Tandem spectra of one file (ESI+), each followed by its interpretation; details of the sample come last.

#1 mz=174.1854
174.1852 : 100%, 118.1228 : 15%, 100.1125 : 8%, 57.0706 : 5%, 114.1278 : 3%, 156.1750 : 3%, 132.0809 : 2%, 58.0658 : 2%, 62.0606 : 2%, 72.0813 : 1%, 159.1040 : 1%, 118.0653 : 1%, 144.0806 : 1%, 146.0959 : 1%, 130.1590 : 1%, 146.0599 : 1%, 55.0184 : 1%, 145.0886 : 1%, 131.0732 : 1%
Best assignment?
Likely 2-(dibutylamino)ethanol, CCCCN(CCO)CCCC (C10H23NO, [M+H]+). Likely class: Organonitrogen compounds. Estimated probability 0.81. Elutes at 1.7 min.
Peaks: 174.1852 C10H24NO+ precursor; 156.1750 C10H22N+ (H2O lost); 130.1590 C8H20N+ (C2H4O lost); 118.1228 C6H16NO+ (piece *N(CCO)CCCC); 114.1278 C7H16N+ (C3H8O lost); 100.1125 C6H14N+ (C4H10O lost); 72.0813 C4H10N+ (C6H14O lost); 62.0606 C2H8NO+ (C8H16 lost); 58.0658 C3H8N+ (C7H16O lost); 57.0706 C4H9+ (piece *CCCC)
Candidates for C10H23NO [M+H]+, with the chance of each: 2-(dibutylamino)ethanol, CCCCN(CCO)CCCC 0.81; something else 0.19

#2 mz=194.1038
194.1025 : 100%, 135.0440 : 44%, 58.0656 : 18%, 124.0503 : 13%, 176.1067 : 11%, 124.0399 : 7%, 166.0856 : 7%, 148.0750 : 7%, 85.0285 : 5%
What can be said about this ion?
Ion formula C8H12N5O+; adduct and structure open. This scan alone may not settle the call. Elutes at 1.8 min.

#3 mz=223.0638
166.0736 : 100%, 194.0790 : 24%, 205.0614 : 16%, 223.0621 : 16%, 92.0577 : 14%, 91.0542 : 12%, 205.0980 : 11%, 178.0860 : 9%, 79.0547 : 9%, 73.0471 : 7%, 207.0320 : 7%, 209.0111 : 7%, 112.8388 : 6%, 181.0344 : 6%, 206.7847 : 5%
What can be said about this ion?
Small ions: 91.0542 C7H7+, 79.0547 C6H7+. No formula scored well. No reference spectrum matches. Elutes at 1.8 min.

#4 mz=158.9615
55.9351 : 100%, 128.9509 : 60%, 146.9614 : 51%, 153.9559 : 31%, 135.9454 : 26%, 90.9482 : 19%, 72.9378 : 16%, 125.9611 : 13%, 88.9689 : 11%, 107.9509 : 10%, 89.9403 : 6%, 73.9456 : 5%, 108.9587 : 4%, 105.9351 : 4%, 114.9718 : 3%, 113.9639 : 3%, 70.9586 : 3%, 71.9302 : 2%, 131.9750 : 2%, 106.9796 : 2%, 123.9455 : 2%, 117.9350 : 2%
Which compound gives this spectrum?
Reads as inorganic or metal-containing ion. Estimated probability 0.80. Elutes at 1.8 min.

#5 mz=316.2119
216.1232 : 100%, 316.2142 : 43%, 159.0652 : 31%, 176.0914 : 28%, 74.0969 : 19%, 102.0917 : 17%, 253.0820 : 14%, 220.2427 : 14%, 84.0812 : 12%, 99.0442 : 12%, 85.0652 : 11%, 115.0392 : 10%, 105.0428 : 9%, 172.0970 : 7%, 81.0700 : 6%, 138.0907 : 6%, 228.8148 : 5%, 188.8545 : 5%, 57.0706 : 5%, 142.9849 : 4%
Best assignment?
Tentatively COC(=O)CCC(=O)OCCN1C(C)(C)CC(O)CC1(C)C (C16H29NO5, [M+H]+). Estimated probability 0.62. Elutes at 1.8 min.
Peaks: 316.2142 C16H30NO5+ precursor; 216.1232 C10H18NO4+ (C6H12O lost); 176.0914 C7H14NO4+ (C9H16O lost); 172.0970 C8H14NO3+ (C8H16O2 lost); 159.0652 C7H11O4+ (C9H19NO lost); 138.0907 C8H12NO+ (C8H18O4 lost); 115.0392 C5H7O3+; 102.0917 C5H12NO+; 99.0442 C5H7O2+; 85.0652 C5H9O+; 84.0812 C5H10N+; 81.0700 C6H9+; 74.0969 C4H12N+; 57.0706 C4H9+
Candidates for C16H29NO5 [M+H]+, with the chance of each: COC(=O)CCC(=O)OCCN1C(C)(C)CC(O)CC1(C)C 0.62; C=C(CC(=O)OC)OOCCN1C(C)(C)CC(O)CC1(C)C 0.06; COC(=O)CCC(=O)OCCN1C(C)(C)CCC(O)C1(C)C 0.03; something else 0.29

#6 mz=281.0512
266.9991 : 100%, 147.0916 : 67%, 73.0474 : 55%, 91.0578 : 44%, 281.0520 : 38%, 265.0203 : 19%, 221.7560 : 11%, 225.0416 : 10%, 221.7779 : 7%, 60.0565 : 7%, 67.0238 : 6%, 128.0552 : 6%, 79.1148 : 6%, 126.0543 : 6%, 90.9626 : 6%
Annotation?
Reads as siloxane background ion. Estimated probability 0.95. Elutes at 1.8 min.

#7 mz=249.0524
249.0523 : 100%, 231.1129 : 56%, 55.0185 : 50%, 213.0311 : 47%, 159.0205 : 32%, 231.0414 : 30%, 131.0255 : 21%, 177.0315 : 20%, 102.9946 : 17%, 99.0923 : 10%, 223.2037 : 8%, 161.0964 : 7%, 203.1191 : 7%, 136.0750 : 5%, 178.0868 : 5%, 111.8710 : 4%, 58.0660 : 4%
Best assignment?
Best ion formula, uncertain: C9H14O6P+. This scan alone may not settle the call. Estimated probability 0.78. Elutes at 1.8 min.
Peaks: 249.0523 C9H14O6P+ precursor; 231.0414 C9H12O5P+ (H2O lost); 213.0311 C9H10O4P+ (2 H2O lost); 177.0315 C6H10O4P+ (C3H4O2 lost); 159.0205 C6H8O3P+ (C3H6O3 lost); 55.0185 C3H3O+ (C6H11O5P lost)
Candidates for C9H15O7P [M+H-H2O]+, with the chance of each: 3-[bis(2-carboxyethyl)phosphoryl]propanoic acid, O=C(O)CCP(=O)(CCC(=O)O)CCC(=O)O 0.30; something else 0.70

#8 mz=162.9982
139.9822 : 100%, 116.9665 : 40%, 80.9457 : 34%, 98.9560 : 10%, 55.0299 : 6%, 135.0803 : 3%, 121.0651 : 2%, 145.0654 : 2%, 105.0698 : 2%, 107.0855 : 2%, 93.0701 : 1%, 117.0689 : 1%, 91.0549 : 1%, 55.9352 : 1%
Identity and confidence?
Reads as inorganic or metal-containing ion. Estimated probability 0.80. Elutes at 1.8 min.

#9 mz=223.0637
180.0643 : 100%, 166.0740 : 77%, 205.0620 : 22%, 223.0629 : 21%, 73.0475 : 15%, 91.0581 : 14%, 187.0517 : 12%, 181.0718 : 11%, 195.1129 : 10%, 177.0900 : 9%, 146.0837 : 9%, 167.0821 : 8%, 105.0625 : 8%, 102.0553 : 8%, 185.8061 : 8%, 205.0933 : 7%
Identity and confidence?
No formula scored well. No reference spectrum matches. Elutes at 1.9 min.

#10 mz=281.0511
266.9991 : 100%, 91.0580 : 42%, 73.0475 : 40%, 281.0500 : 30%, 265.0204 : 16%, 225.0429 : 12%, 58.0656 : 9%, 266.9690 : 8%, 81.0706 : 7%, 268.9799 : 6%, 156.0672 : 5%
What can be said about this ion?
Reads as siloxane background ion. Estimated probability 0.95. Elutes at 1.9 min.

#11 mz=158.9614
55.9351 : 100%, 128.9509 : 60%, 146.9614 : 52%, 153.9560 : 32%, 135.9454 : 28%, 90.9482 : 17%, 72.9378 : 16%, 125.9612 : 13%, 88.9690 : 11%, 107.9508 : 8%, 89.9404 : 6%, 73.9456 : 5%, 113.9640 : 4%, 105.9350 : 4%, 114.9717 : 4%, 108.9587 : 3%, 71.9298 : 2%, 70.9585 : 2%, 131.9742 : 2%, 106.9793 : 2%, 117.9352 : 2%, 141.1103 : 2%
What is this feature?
Reads as inorganic or metal-containing ion. Estimated probability 0.80. Elutes at 1.9 min.

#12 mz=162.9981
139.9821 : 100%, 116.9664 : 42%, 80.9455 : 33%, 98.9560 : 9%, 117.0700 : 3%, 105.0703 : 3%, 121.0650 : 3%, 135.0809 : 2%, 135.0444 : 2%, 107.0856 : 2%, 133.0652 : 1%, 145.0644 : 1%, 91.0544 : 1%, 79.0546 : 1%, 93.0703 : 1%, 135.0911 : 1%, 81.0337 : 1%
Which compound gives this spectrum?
Reads as inorganic or metal-containing ion. Estimated probability 0.80. Elutes at 1.9 min.

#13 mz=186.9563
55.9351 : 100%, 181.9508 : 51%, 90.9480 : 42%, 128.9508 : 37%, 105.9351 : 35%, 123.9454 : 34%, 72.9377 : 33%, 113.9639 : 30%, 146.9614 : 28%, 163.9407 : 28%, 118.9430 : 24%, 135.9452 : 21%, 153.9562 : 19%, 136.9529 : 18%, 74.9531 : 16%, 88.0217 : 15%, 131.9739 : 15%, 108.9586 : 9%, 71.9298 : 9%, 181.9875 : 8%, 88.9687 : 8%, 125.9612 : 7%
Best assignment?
Reads as inorganic or metal-containing ion. Estimated probability 0.80. Elutes at 1.9 min.

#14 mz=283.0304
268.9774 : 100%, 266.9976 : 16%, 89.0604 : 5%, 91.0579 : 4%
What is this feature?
Reads as inorganic or metal-containing ion. Estimated probability 0.80. Elutes at 2.0 min.

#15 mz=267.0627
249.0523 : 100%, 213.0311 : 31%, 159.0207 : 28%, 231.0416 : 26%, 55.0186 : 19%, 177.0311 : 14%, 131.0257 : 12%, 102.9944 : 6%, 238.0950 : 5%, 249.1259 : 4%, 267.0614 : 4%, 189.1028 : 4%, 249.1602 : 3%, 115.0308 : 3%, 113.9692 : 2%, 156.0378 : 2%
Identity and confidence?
Tentatively 3-[bis(2-carboxyethyl)phosphoryl]propanoic acid, O=C(O)CCP(=O)(CCC(=O)O)CCC(=O)O (C9H15O7P, [M+H]+). Likely class: Carboxylic acids and derivatives. Estimated probability 0.55. Elutes at 2.0 min.
Peaks: 267.0614 C9H16O7P+ precursor; 249.0523 C9H14O6P+ (H2O lost); 231.0416 C9H12O5P+ (2 H2O lost); 213.0311 C9H10O4P+ (3 H2O lost); 177.0311 C6H10O4P+ (C3H6O3 lost); 159.0207 C6H8O3P+ (C3H8O4 lost); 55.0186 C3H3O+
Candidates for C9H15O7P [M+H]+, with the chance of each: 3-[bis(2-carboxyethyl)phosphoryl]propanoic acid, O=C(O)CCP(=O)(CCC(=O)O)CCC(=O)O 0.55; something else 0.45

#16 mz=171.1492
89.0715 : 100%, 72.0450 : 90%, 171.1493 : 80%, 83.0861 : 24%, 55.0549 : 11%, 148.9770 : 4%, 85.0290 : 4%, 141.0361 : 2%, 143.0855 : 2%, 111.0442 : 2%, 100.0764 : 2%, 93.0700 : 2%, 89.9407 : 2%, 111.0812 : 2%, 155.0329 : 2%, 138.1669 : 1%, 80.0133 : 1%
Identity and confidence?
Likely formula C9H18N2O ([M+H]+, ion C9H19N2O+). Estimated probability 0.90. Elutes at 2.0 min.
Peaks: 171.1493 C9H19N2O+ precursor; 89.0715 C3H9N2O+ (C6H10 lost); 83.0861 C6H11+ (C3H8N2O lost); 72.0450 C3H6NO+ (C6H13N lost); 55.0549 C4H7+ (C5H12N2O lost)
Candidates for C9H18N2O [M+H]+, with the chance of each: 3-Cyclohexyl-1,1-dimethylurea, CN(C)C(=O)NC1CCCCC1 0.24; something else 0.76

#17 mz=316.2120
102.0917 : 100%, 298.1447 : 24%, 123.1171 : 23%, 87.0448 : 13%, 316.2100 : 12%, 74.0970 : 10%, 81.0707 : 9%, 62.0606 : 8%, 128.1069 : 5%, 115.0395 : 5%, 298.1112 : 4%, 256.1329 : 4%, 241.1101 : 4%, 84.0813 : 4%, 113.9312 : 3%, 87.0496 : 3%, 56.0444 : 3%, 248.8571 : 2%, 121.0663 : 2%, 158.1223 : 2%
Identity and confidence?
Best ion formula, uncertain: C16H30NO5+. Estimated probability 0.73. Elutes at 2.0 min.
Peaks: 316.2100 C16H30NO5+ precursor; 128.1069 C7H14NO+ (C9H16O4 lost); 123.1171 C9H15+ (C7H15NO5 lost); 115.0395 C5H7O3+; 102.0917 C5H12NO+; 87.0448 C4H7O2+; 81.0707 C6H9+; 74.0970 C4H12N+; 62.0606 C2H8NO+
Candidates for C16H29NO5 [M+H]+, with the chance of each: COC(=O)CCC(=O)OCCN1C(C)(C)CC(O)CC1(C)C 0.22; CC1(C)CC(OC(=O)CCCC(=O)O)CC(C)(C)N1CCO (in silico) 0.09; C=C(CC(=O)OC)OOCCN1C(C)(C)CC(O)CC1(C)C 0.06; something else 0.63

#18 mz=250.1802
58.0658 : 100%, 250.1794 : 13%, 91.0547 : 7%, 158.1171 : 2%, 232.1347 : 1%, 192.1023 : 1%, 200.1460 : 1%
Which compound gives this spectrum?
Likely formula C15H24NO2 ([M]+, ion C15H24NO2+). Estimated probability 0.83. Elutes at 2.0 min.
Peaks: 250.1794 C15H24NO2+ precursor; 91.0547 C7H7+ (C8H17NO2 lost); 58.0658 C3H8N+ (C12H16O2 lost)
Candidates, with the chance of each: C[N+](C)(CCCCCC(=O)O)Cc1ccccc1 as [M]+ (in silico) 0.16; N,O-Desmethyltramadol, CN(C)CC1CCCCC1(O)c1cccc(O)c1 as [M+H]+ 0.10; something else 0.74

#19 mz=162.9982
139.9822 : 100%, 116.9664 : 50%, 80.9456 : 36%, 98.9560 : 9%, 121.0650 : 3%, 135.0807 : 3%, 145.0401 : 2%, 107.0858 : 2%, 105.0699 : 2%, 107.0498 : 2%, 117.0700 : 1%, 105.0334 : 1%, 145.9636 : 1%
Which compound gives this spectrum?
Reads as inorganic or metal-containing ion. Estimated probability 0.80. Elutes at 2.0 min.

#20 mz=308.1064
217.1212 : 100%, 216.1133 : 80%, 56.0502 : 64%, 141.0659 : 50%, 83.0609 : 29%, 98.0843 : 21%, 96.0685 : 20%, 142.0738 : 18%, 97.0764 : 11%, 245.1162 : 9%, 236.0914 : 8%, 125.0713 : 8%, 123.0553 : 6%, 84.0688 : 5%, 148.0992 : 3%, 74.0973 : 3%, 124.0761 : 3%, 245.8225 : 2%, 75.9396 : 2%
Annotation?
Small ions: 141.0659 C6H9N2O2+, 125.0713 C6H9N2O+, 123.0553 C6H7N2O+, 97.0764 C5H9N2+, 83.0609 C4H7N2+. No formula scored well. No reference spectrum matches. Elutes at 2.1 min.

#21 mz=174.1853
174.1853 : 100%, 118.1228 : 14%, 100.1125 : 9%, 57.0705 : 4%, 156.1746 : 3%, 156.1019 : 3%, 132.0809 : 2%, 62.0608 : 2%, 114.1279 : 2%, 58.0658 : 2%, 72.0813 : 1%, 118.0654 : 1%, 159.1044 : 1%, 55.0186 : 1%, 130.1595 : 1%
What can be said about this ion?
Likely 2-(dibutylamino)ethanol, CCCCN(CCO)CCCC (C10H23NO, [M+H]+). Likely class: Organonitrogen compounds. Estimated probability 0.81. Elutes at 2.1 min.
Peaks: 174.1853 C10H24NO+ precursor; 156.1746 C10H22N+ (H2O lost); 118.1228 C6H16NO+ (piece *N(CCO)CCCC); 114.1279 C7H16N+ (C3H8O lost); 100.1125 C6H14N+ (C4H10O lost); 72.0813 C4H10N+ (C6H14O lost); 62.0608 C2H8NO+ (C8H16 lost); 58.0658 C3H8N+ (C7H16O lost); 57.0705 C4H9+ (piece *CCCC)
Candidates for C10H23NO [M+H]+, with the chance of each: 2-(dibutylamino)ethanol, CCCCN(CCO)CCCC 0.81; something else 0.19

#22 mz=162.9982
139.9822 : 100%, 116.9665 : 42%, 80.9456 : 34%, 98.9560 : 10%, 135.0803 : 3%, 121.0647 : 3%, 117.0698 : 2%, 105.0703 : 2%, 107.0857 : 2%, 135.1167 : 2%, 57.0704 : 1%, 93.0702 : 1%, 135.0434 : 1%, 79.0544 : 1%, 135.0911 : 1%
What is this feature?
Reads as inorganic or metal-containing ion. Estimated probability 0.80. Elutes at 2.1 min.

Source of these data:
Source given for the study: environmental samples
Instrument: Q Exactive HF
Preparation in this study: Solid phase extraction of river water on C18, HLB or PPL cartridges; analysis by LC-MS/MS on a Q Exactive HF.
Material: river water dissolved organic matter
Extract: PPL solid phase extraction
Data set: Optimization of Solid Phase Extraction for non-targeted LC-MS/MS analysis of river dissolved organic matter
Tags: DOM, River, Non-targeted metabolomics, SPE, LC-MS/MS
